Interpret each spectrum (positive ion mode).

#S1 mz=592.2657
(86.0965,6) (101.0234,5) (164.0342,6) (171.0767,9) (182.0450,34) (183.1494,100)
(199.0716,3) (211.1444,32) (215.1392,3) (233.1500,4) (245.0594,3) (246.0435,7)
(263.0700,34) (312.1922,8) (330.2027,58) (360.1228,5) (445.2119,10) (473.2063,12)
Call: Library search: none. No confident formula. Small ions: 171.0767 C7H11N2O3+, 101.0234 C4H5O3+, 86.0965 C5H12N+. Observed at 2.3 min.

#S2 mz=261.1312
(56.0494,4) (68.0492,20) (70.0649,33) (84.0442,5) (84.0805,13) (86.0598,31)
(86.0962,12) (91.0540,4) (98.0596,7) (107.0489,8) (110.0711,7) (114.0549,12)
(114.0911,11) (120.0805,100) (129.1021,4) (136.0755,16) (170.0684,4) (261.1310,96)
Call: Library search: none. Tentative formulas, best first: C8H17N6O4+, score 0.25. Small ions: 136.0755 C8H10NO+, 120.0805 C8H10N+, 114.0549 C5H8NO2+, 110.0711 C5H8N3+, 86.0962 C5H12N+, 86.0598 C4H8NO+, 84.0805 C5H10N+, 70.0649 C4H8N+, 68.0492 C4H6N+. Observed at 2.3 min.

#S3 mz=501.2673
(70.0650,96)(C4H8N+) (84.0807,24)(C5H10N+) (86.0599,37)(C4H8NO+) (86.0963,100)(C5H12N+) (87.0552,16)(C3H7N2O+) (129.1023,50)(C6H13N2O+)
(143.0816,25)(C6H11N2O2+) (143.1181,25)(C7H15N2O+) (157.1337,38)(C8H17N2O+) (171.0768,61)(C7H11N2O3+) (189.0874,49) (203.1031,75)
(218.1506,15)(C9H20N3O3+) (242.1145,23)(C10H16N3O4+) (299.1729,15)(C15H25NO5+•) (317.1470,16) (331.1625,43) (373.2104,23)
Call: Likely formula C21H36N6O8 ([M+H]+, ion C21H37N6O8+). This scan alone may not settle the call. Observed at 2.3 min.

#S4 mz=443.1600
(70.0648,65)(C4H8N+) (72.0805,11)(C4H10N+) (84.0804,16)(C5H10N+) (86.0961,23)(C5H12N+) (110.0709,67)(C5H8N3+) (122.0709,77)(C6H8N3+)
(123.0787,63)(C6H9N3+•) (124.0865,100)(C6H10N3+) (129.1019,15)(C6H13N2O+) (139.0975,13)(C6H11N4+) (144.0474,22)(C6H10NOS+) (265.1121,33)(C12H17N4OS+)
(283.1228,59)(C12H19N4O2S+) (290.1479,12) (353.1281,12)(C15H21N4O4S+ loss of C3H6O3) (362.1319,12) (379.1599,17)(C17H23N4O6+ loss of CH4OS) (443.1591,9)(precursor)
Call: Likely formula C18H26N4O7S ([M+H]+, ion C18H27N4O7S+). Observed at 2.3 min.

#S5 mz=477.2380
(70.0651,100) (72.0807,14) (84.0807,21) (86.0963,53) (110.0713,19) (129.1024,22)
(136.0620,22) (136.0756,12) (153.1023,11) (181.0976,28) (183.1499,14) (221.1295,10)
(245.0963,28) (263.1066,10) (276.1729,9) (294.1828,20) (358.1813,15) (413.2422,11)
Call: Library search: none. No confident formula. Small ions: 153.1023 C8H13N2O+, 136.0756 C8H10NO+, 136.0620 C5H6N5+, 129.1024 C6H13N2O+, 110.0713 C5H8N3+, 86.0963 C5H12N+, 84.0807 C5H10N+, 72.0807 C4H10N+, 70.0651 C4H8N+. Observed at 2.3 min.

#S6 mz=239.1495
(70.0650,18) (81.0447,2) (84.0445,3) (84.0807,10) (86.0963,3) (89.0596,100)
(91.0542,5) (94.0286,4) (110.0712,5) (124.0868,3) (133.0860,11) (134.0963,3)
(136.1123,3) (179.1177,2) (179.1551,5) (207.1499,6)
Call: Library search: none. No confident formula. Small ions: 110.0712 C5H8N3+, 89.0596 C4H9O2+, 84.0807 C5H10N+, 70.0650 C4H8N+. Observed at 2.3 min.

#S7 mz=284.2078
(56.0494,14) (69.0697,11)(C5H9+) (70.0650,100) (72.0806,59) (74.0599,8) (76.0392,11)
(84.0443,83) (84.0806,27) (86.0963,43) (89.0596,35)(C4H9O2+) (109.0761,21) (110.0712,71)
(120.0809,20) (129.1025,13) (130.0499,26) (130.0652,33) (133.0863,13) (156.0771,8)
Call: Best ion formula, uncertain: C12H30NO6+. Likely class: Organooxygen compounds. This scan alone may not settle the call. Observed at 2.3 min.

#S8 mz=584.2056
(84.0803,9)(C5H10N+) (86.0960,9)(C5H12N+) (110.0709,14)(C5H8N3+) (129.1017,16)(C6H13N2O+) (147.0582,31)(C5H11N2OS+) (149.0539,15)
(149.0739,9)(C5H13N2OS+) (177.0324,7)(C5H9N2O3S+) (183.1488,18)(C10H19N2O+) (231.0431,15) (233.0399,11)(C7H9N2O7+) (235.1185,20)
(325.0995,20) (326.1021,18) (327.0964,100)(C9H19N4O7S+) (330.1922,20) (439.1501,11)(C15H27N4O9S+) (456.1409,18)
Call: Likely formula C21H37N5O10S2 ([M+H]+, ion C21H38N5O10S2+). This scan alone may not settle the call. Observed at 2.3 min.
Structure candidates for C21H37N5O10S2 [M+H]+, most likely first: CC(C)(CO)C(O)C(=O)NCCC(=O)NCCSSCC(NC(=O)CCC(N)C(=O)O)C(=O)NCC(=O)O (in silico) (16%) | other (84%)

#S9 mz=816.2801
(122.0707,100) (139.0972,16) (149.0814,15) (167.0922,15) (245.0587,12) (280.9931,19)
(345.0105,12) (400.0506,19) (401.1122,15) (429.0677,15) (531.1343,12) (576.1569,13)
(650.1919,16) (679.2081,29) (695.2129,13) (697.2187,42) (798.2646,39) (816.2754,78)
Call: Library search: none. No confident formula. Small ions: 139.0972 C6H11N4+, 122.0707 C6H8N3+. Observed at 2.3 min.

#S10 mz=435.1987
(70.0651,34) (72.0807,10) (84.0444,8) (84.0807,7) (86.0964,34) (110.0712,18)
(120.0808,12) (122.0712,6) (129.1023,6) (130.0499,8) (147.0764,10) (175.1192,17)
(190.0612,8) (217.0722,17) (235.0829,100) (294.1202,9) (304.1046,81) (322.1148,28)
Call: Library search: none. Tentative formulas, best first: C19H27N6O6+, score 0.17. Small ions: 147.0764 C5H11N2O3+, 130.0499 C5H8NO3+, 129.1023 C6H13N2O+, 122.0712 C6H8N3+, 120.0808 C8H10N+, 110.0712 C5H8N3+, 86.0964 C5H12N+, 84.0807 C5H10N+, 84.0444 C4H6NO+, 72.0807 C4H10N+, 70.0651 C4H8N+. Observed at 2.3 min.

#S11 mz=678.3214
(110.0711,3) (130.0496,5)(C5H8NO3+) (147.0763,16)(C5H11N2O3+) (217.0721,6)(C10H9N4O2+) (227.1024,5)(C10H15N2O4+) (235.0827,57)(C10H11N4O3+)
(244.1292,86)(C10H18N3O4+) (280.1663,4) (294.1198,7) (304.1043,100) (322.1146,60) (357.2131,6)
(389.1938,25)(C18H25N6O4+) (407.2041,30) (417.1886,62) (435.1989,47) (678.3186,21)(precursor)
Call: Best ion formula, uncertain: C29H44N9O10+. Likely class: Polypeptides. Observed at 2.4 min.

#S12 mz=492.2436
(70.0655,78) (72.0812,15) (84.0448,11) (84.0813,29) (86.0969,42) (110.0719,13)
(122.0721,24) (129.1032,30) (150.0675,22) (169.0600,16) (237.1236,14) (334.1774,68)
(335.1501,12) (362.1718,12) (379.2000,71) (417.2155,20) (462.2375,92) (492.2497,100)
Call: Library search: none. No confident formula. Small ions: 86.0969 C5H12N+, 84.0813 C5H10N+, 84.0448 C4H6NO+, 72.0812 C4H10N+, 70.0655 C4H8N+. Observed at 2.4 min.

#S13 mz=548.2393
(86.0965,6)(C5H12N+) (101.0234,6)(C4H5O3+) (136.0394,3) (164.0344,7)(C8H6NO3+) (171.0767,11)(C7H11N2O3+) (182.0451,36)(C8H8NO4+)
(183.1495,89)(C10H19N2O+) (189.1236,8)(C8H17N2O3+) (199.0717,4) (211.1445,28)(C11H19N2O2+) (221.0596,3) (245.0596,3)
(246.0435,9) (263.0700,34) (286.1768,100)(C13H24N3O4+) (360.1231,4) (445.2115,7)(C19H33N4O6S+) (473.2065,6)(C20H33N4O7S+ loss of C2H5NO2)
Call: Best ion formula, uncertain: C22H38N5O9S+. Observed at 2.4 min.

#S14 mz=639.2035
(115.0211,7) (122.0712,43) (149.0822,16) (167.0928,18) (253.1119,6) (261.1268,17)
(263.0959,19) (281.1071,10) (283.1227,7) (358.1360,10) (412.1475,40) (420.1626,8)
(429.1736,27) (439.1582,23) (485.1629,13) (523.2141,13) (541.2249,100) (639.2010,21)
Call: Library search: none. No confident formula. Precursor loses H3PO4 to 541.2249. Small ions: 167.0928 C7H11N4O+, 149.0822 C7H9N4+, 122.0712 C6H8N3+. Observed at 2.4 min.

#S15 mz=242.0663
(60.0443,17)(C2H6NO+) (70.0650,3) (81.0333,2) (84.0807,3) (86.0963,3) (88.0392,9)(C3H6NO2+)
(106.0498,13)(C3H8NO3+) (109.0284,2) (137.0235,100)(C7H5O3+)
Call: Tentatively N-(2,3-Dihydroxybenzoyl)-serine, O=C(NC(CO)C(=O)O)c1cccc(O)c1O (C10H11NO6, [M+H]+). Likely class: Carboxylic acids and derivatives. Observed at 2.4 min.
Structure candidates for C10H11NO6 [M+H]+, most likely first: N-(2,3-Dihydroxybenzoyl)-serine, O=C(NC(CO)C(=O)O)c1cccc(O)c1O (51%) | 2-[(2,4-dihydroxybenzoyl)amino]-3-hydroxypropanoic acid, O=C(NC(CO)C(=O)O)c1ccc(O)cc1O (14%) | 2-[(2,6-dihydroxybenzoyl)amino]-3-hydroxypropanoic acid, O=C(NC(CO)C(=O)O)c1c(O)cccc1O (7%) | other (28%)

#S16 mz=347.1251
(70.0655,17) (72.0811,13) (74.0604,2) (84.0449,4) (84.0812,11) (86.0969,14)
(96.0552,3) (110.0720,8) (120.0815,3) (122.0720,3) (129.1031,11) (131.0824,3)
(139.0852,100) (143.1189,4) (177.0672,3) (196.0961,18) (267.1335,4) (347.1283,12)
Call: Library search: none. No confident formula. Small ions: 86.0969 C5H12N+, 84.0812 C5H10N+, 72.0811 C4H10N+, 70.0655 C4H8N+. Observed at 2.4 min.

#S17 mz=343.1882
(70.0650,100)(C4H8N+) (72.0806,28)(C4H10N+) (84.0442,11)(C4H6NO+) (84.0806,32)(C5H10N+) (86.0963,36)(C5H12N+) (110.0712,14)(C5H8N3+)
(120.0808,8)(C8H10N+) (122.0713,15)(C6H8N3+) (123.0790,15)(C6H9N3+•) (127.0862,8)(C6H11N2O+) (129.1023,22)(C6H13N2O+) (130.0651,35)(C9H8N+)
(132.0806,8)(C9H10N+) (153.0661,14)(C7H9N2O2+) (155.0816,28)(C7H11N2O2+) (170.0605,8)(C11H8NO+) (284.1406,18)(C16H18N3O2+ loss of CH5N3) (343.1903,10)(precursor)
Call: [M+H]+ of C17H22N6O2; a weak lead is NC(N)=NCCCC1NC(=O)C(Cc2c[nH]c3ccccc23)NC1=O or something close to it. This scan alone may not settle the call. Observed at 2.4 min.
Structure candidates for C17H22N6O2 [M+H]+, most likely first: NC(N)=NCCCC1NC(=O)C(Cc2c[nH]c3ccccc23)NC1=O (57%) | other (43%)

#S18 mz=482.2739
(70.0651,100)(C4H8N+) (72.0807,13)(C4H10N+) (84.0444,6)(C4H6NO+) (84.0807,12)(C5H10N+) (86.0963,14)(C5H12N+) (110.0712,17)(C5H8N3+)
(115.0865,14)(C5H11N2O+) (122.0713,20)(C6H8N3+) (129.1022,15)(C6H13N2O+) (140.0818,17)(C6H10N3O+) (158.0921,11)(C6H12N3O2+) (175.1190,22)(C6H15N4O2+)
(183.1129,9)(C9H15N2O2+) (212.1399,7)(C10H18N3O2+) (253.1657,6) (255.1453,57)(C11H19N4O3+) (272.1704,6) (482.2733,34)(precursor)
Call: Likely formula C21H35N7O6 ([M+H]+, ion C21H36N7O6+). Observed at 2.4 min.

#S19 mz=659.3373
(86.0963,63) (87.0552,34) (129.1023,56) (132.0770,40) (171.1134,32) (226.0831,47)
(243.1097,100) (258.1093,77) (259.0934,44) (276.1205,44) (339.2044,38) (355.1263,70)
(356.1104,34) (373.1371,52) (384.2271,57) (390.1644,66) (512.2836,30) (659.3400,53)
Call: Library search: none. No confident formula. Small ions: 129.1023 C6H13N2O+, 87.0552 C3H7N2O+, 86.0963 C5H12N+. Observed at 2.4 min.

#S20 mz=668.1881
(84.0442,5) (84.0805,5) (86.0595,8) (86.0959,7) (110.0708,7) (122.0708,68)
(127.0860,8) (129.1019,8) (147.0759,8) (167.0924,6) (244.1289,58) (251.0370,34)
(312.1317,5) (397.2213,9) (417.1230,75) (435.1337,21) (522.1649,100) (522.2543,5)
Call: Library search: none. No confident formula. Small ions: 147.0759 C5H11N2O3+, 122.0708 C6H8N3+, 110.0708 C5H8N3+, 86.0959 C5H12N+, 86.0595 C4H8NO+. Observed at 2.4 min.

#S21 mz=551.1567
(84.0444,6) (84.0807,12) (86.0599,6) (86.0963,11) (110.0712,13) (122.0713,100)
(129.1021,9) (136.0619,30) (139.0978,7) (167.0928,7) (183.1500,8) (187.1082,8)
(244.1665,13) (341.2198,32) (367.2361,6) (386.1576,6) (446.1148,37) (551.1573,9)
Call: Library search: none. No confident formula. Small ions: 167.0928 C7H11N4O+, 139.0978 C6H11N4+, 136.0619 C5H6N5+, 129.1021 C6H13N2O+, 122.0713 C6H8N3+, 110.0712 C5H8N3+, 86.0963 C5H12N+, 86.0599 C4H8NO+, 84.0807 C5H10N+, 84.0444 C4H6NO+. Observed at 2.4 min.

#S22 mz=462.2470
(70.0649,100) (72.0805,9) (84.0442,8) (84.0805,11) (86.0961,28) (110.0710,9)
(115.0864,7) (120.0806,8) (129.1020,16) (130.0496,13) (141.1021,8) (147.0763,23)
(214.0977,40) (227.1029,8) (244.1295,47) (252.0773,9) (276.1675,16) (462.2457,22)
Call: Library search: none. No confident formula. Small ions: 147.0763 C5H11N2O3+, 141.1021 C7H13N2O+, 130.0496 C5H8NO3+, 129.1020 C6H13N2O+, 120.0806 C8H10N+, 115.0864 C5H11N2O+, 110.0710 C5H8N3+, 86.0961 C5H12N+, 84.0805 C5H10N+, 84.0442 C4H6NO+, 72.0805 C4H10N+, 70.0649 C4H8N+. Observed at 2.4 min.

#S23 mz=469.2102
(70.0651,36)(C4H8N+) (84.0808,26)(C5H10N+) (86.0965,8)(C5H12N+) (110.0715,11)(C5H8N3+) (120.0810,41)(C8H10N+) (129.1025,30)(C6H13N2O+)
(130.0865,18)(C6H12NO2+) (147.1132,20)(C6H15N2O2+) (193.0591,12)(C7H10N2NaO3+) (225.1218,8)(C9H18N2NaO3+) (244.1667,12) (276.1703,12)(C15H22N3O2+)
(321.1918,9)(C16H25N4O3+) (322.1269,14)(C14H21NNaO6+) (322.1756,32)(C16H24N3O4+) (361.2230,15) (405.2143,100) (469.2126,49)(precursor)
Call: Likely formula C19H34N4O6S ([M+Na]+, ion C19H34N4NaO6S+). This ion alone may not settle the call. Observed at 2.4 min.

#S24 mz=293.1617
(70.0651,36)(C4H8N+) (72.0808,9)(C4H10N+) (83.0603,21)(C4H7N2+) (84.0444,55)(C4H6NO+) (84.0807,17)(C5H10N+) (86.0964,41)(C5H12N+)
(95.0604,11)(C5H7N2+) (119.0492,11)(C8H7O+) (123.0440,13)(C7H7O2+) (129.1023,18)(C6H13N2O+) (134.0713,7)(C7H8N3+) (136.0758,100)(C8H10NO+)
(137.1074,12)(C8H13N2+) (139.1231,14)(C8H15N2+) (147.0441,8)(C9H7O2+) (165.0548,29)(C9H9O3+) (182.0814,22)(C9H12NO3+) (219.1608,33)(C12H19N4+ loss of C2H2O3)
Call: Composition C14H21N4O3+; not identified further. This scan alone may not settle the call. Observed at 2.4 min.

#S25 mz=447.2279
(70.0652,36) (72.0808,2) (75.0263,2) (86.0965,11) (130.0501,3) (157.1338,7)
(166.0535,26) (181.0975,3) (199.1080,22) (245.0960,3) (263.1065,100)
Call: Reads as magnesium adduct ion (MgC15H36N4O8Na+). Observed at 2.5 min.

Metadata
Organism or sample type: Escherichia coli
Instrument: Orbitrap ID-X
Extract: XAD resin
Method: Orbitrap ID-X LC-MS/MS
Study: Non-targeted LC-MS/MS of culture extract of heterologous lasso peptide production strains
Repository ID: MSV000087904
